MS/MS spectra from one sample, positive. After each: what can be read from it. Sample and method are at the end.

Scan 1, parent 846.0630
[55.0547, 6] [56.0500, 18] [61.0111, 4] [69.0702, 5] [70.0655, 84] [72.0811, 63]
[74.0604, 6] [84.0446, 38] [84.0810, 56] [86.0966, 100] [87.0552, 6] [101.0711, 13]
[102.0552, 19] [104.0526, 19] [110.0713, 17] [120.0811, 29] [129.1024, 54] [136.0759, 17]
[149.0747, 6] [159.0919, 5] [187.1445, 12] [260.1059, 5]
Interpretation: Low-mass fragments fit 159.0919 C10H11N2+, 136.0759 C8H10NO+, 129.1024 C6H13N2O+, 120.0811 C8H10N+, 110.0713 C5H8N3+, 102.0552 C4H8NO2+, 101.0711 C4H9N2O+, 87.0552 C3H7N2O+, 86.0966 C5H12N+, 84.0810 C5H10N+, 84.0446 C4H6NO+, 74.0604 C3H8NO+, 72.0811 C4H10N+, 70.0655 C4H8N+, 56.0500 C3H6N+, 55.0547 C4H7+. Formula: undetermined. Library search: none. Retention 354 s.

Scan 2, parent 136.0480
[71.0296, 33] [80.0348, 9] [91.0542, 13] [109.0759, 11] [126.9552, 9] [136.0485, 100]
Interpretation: Ion formula probably C4H7N3NaO+. This ion alone may not settle the call. Retention 359 s.

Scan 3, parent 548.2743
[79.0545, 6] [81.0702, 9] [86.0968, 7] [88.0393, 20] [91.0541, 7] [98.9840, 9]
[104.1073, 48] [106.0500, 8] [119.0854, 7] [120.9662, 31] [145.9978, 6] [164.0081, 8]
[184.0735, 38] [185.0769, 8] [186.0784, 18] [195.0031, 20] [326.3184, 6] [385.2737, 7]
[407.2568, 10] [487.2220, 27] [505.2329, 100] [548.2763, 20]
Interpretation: Ion formula probably C27H44NNaO7P+. Confidence 0.82. Retention 360 s.
Assigned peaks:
548.2763 = C27H44NNaO7P+ (precursor)
505.2329 = C25H39NaO7P+
487.2220 = C25H37NaO6P+
385.2737 = C25H37O3+
195.0031 = C3H9NaO6P+
164.0081 = C2H8NNaO4P+
145.9978 = C2H6NNaO3P+
119.0854 = C9H11+
106.0500 = C3H8NO3+
104.1073 = C5H14NO+
91.0541 = C7H7+
88.0393 = C3H6NO2+
86.0968 = C5H12N+
81.0702 = C6H9+
79.0545 = C6H7+

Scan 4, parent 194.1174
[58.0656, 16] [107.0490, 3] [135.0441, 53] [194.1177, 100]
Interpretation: [M]+ of C11H16NO2; best candidate, uncertain: (4-carboxyphenyl)methyl-trimethylazanium, C[N+](C)(C)Cc1ccc(C(=O)O)cc1. Confidence 0.58. Retention 348 s.
Structure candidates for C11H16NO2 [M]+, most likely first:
(4-carboxyphenyl)methyl-trimethylazanium, C[N+](C)(C)Cc1ccc(C(=O)O)cc1 0.58
(3-carboxyphenyl)methyl-trimethylazanium, C[N+](C)(C)Cc1cccc(C(=O)O)c1 0.06
something else 0.36
Assigned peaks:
194.1177 = C11H16NO2+ (precursor)
135.0441 = C8H7O2+
107.0490 = C7H7O+
58.0656 = C3H8N+

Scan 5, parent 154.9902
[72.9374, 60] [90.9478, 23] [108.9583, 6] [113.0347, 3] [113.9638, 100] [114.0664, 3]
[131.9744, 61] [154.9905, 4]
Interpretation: Reads as inorganic or metal-containing ion. Confidence 0.80. Retention 351 s.

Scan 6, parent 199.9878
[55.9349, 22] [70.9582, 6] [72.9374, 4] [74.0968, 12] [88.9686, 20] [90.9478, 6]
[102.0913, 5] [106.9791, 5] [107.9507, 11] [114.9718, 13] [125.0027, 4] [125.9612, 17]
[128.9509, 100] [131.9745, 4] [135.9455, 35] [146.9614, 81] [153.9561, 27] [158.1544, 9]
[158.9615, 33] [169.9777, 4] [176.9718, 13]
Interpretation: Reads as inorganic or metal-containing ion. Confidence 0.80. Retention 355 s.

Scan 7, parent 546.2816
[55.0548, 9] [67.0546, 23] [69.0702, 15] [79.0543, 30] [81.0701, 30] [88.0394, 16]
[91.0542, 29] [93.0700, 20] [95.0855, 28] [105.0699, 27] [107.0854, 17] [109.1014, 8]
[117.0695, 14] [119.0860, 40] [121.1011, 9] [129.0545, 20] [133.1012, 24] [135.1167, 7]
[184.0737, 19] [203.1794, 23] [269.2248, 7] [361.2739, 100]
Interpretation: Tentatively the lipid LPS 20:4 (C26H44NO9P, [M+H]+). Confidence 0.54. Retention 352 s.
Assigned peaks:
361.2739 = C23H37O3+
203.1794 = C15H23+
184.0737 = C5H15NO4P+
135.1167 = C10H15+
133.1012 = C10H13+
129.0545 = C6H9O3+
121.1011 = C9H13+
119.0860 = C9H11+
117.0695 = C9H9+
109.1014 = C8H13+
107.0854 = C8H11+
105.0699 = C8H9+
95.0855 = C7H11+
93.0700 = C7H9+
91.0542 = C7H7+
88.0394 = C3H6NO2+
81.0701 = C6H9+
79.0543 = C6H7+
69.0702 = C5H9+
67.0546 = C5H7+
55.0548 = C4H7+

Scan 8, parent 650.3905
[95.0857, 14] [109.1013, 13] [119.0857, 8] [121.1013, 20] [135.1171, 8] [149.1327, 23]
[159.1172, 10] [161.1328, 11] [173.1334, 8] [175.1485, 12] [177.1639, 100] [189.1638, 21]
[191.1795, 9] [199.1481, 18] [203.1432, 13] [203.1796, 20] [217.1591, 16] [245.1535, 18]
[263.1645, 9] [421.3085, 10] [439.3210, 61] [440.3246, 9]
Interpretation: Ion C35H56NO10+, likely [M+NH4]+ of C35H52O10; structure open. Confidence 0.89. Retention 358 s.
Assigned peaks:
439.3210 = C29H43O3+
263.1645 = C16H23O3+
245.1535 = C16H21O2+
217.1591 = C15H21O+
203.1796 = C15H23+
203.1432 = C14H19O+
199.1481 = C15H19+
191.1795 = C14H23+
189.1638 = C14H21+
177.1639 = C13H21+
175.1485 = C13H19+
173.1334 = C13H17+
161.1328 = C12H17+
159.1172 = C12H15+
149.1327 = C11H17+
135.1171 = C10H15+
121.1013 = C9H13+
119.0857 = C9H11+
109.1013 = C8H13+
95.0857 = C7H11+

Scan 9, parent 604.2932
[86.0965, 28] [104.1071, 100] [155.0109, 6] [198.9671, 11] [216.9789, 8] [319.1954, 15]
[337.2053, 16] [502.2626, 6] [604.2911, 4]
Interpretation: Low-mass fragments fit 104.1071 C5H14NO+, 86.0965 C5H12N+. Formula: undetermined. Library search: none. Retention 356 s.

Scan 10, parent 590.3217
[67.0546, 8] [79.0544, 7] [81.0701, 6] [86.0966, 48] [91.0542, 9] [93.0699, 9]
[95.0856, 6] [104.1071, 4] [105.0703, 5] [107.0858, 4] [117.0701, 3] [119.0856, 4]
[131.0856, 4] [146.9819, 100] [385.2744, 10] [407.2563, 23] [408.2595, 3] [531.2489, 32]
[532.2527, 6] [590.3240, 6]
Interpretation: Tentatively the lipid LPC 22:6 (C30H50NO7P, [M+Na]+). Confidence 0.60. Retention 357 s.
Assigned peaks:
590.3240 = C30H50NNaO7P+ (precursor)
531.2489 = C27H41NaO7P+
385.2744 = C25H37O3+
146.9819 = C2H5NaO4P+
131.0856 = C10H11+
107.0858 = C8H11+
105.0703 = C8H9+
95.0856 = C7H11+
93.0699 = C7H9+
91.0542 = C7H7+
86.0966 = C5H12N+
81.0701 = C6H9+
79.0544 = C6H7+
67.0546 = C5H7+

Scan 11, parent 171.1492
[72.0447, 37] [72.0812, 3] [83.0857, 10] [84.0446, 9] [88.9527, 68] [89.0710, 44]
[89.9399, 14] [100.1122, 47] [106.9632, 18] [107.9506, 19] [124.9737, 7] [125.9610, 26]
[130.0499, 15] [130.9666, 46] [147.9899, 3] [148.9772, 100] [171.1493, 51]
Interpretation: Ion C9H19N2O+, likely [M+H]+ of C9H18N2O; structure open. Much of the strong signal is not assigned to this ion. Retention 353 s.

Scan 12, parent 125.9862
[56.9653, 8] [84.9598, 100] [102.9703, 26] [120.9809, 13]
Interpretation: Probably not a sample metabolite as such: calcium adduct ion, CaC3H4NO2+. Confidence 0.65. Retention 350 s.

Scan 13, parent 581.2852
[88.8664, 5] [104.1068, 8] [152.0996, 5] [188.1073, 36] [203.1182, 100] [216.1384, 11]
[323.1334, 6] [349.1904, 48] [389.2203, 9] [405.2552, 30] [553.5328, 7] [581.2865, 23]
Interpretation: Precursor loses C6H8O6 to 405.2552. Low-mass fragments fit 104.1068 C5H14NO+. Formula: undetermined. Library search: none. Retention 349 s.

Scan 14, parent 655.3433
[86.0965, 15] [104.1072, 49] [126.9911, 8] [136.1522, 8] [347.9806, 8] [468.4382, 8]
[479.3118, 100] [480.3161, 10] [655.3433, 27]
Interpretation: Precursor loses C6H8O6 to 479.3118. Low-mass fragments fit 104.1072 C5H14NO+, 86.0965 C5H12N+. Formula: undetermined. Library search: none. Retention 360 s.

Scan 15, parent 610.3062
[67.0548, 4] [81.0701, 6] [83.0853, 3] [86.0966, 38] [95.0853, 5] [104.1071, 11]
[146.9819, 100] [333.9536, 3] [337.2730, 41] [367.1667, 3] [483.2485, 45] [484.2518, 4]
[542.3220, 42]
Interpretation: Low-mass fragments fit 104.1071 C5H14NO+, 95.0853 C7H11+, 86.0966 C5H12N+, 81.0701 C6H9+. Formula: undetermined. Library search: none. Retention 356 s.
